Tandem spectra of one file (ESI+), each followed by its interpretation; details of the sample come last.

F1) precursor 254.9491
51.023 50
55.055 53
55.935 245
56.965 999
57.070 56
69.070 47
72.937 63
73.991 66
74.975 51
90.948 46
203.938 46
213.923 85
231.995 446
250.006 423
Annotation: No confident formula. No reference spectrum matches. RT = 45 s

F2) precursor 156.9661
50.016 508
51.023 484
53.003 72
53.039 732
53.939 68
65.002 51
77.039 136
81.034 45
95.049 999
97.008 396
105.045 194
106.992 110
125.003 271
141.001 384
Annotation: No confident formula. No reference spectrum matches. RT = 195 s

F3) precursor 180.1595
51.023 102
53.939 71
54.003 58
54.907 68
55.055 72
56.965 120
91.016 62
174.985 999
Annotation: No confident formula. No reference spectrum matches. RT = 221 s

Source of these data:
Source: Homo sapiens
Instrument: Q Exactive
Study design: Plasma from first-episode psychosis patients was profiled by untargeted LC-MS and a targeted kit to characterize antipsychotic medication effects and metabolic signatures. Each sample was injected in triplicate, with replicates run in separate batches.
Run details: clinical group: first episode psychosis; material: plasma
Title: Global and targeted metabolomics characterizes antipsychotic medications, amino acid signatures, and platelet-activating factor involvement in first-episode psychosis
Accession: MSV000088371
